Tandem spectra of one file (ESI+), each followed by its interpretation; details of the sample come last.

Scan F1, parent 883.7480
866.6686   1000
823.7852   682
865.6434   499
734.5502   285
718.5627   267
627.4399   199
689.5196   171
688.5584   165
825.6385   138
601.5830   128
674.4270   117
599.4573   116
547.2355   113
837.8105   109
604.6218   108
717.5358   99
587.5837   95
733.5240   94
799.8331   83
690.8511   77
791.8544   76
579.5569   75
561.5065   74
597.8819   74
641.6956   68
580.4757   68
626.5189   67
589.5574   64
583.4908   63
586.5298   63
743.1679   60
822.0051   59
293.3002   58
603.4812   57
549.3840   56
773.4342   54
Best ion formula, uncertain: C55H99N2O6+. This ion alone may not settle the call. RT 26.3 min.

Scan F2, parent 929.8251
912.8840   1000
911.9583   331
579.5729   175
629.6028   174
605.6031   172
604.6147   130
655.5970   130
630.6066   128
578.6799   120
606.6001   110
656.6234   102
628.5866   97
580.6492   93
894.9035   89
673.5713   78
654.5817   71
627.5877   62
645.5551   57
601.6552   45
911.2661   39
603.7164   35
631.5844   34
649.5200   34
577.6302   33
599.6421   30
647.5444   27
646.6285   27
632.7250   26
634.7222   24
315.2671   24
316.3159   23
Best ion formula, uncertain: C58H109N2O6+. This ion alone may not settle the call. RT 28.0 min.

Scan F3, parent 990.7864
282.2784   1000 "C18H36NO+"
709.6095   740
310.3257   587
908.6727   221
823.8898   192
850.7615   185
972.9840   171
708.6967   139
931.6934   139
583.5583   134
403.2737   120
611.5845   119
682.6478   90 "C46H84NO2+"
707.5045   82
874.7211   80 "C57H97NO3P+"
930.7773   67
824.9082   65
932.6967   64
691.6926   59
683.8022   56
681.5983   55
599.7013   55
973.8711   54
900.9129   50
392.2501   46
680.4898   45
905.8319   43
851.9429   41
537.7759   40
588.5850   39
915.0135   39
630.6915   38
970.7204   38
639.6215   34
428.3274   31
574.5681   29
Best ion formula, uncertain: C59H109NO8P+. Estimated probability 0.80. RT 24.0 min.

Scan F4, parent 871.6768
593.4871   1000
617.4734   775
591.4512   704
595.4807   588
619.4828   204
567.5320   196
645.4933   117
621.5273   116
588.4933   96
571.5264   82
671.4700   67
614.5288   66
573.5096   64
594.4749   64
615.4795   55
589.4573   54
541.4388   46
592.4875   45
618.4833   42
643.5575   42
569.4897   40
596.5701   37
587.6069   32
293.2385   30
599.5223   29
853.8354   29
Composition C55H92NaO6+; not identified further. This scan alone may not settle the call. RT 26.0 min.

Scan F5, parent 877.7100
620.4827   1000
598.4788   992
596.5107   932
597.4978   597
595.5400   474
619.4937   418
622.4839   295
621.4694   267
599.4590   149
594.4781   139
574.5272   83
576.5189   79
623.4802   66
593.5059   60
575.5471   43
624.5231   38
Best ion formula, uncertain: C55H96NaO6+. What was isolated is the M+2 isotope of that ion. RT 26.9 min.

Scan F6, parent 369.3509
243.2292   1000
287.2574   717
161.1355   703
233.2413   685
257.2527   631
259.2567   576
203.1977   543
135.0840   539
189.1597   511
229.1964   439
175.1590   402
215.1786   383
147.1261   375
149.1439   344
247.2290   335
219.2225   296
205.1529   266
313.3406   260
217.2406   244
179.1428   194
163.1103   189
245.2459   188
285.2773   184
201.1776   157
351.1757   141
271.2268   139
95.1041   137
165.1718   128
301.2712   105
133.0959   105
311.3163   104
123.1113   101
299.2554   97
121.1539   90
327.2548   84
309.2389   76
Composition C27H45+; not identified further. This scan alone may not settle the call. Much of the strong signal is not assigned to this ion. RT 31.6 min.

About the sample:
Organism or sample type: Homo sapiens
Acquired on: LTQ Velos ETD
Study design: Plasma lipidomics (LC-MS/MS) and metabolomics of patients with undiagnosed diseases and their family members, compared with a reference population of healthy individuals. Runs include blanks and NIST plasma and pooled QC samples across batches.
Sample: clinical group: undiagnosed disease network participant (proband or relative); method: LC-MS/MS lipidomics, positive mode; material: blood plasma
Dataset: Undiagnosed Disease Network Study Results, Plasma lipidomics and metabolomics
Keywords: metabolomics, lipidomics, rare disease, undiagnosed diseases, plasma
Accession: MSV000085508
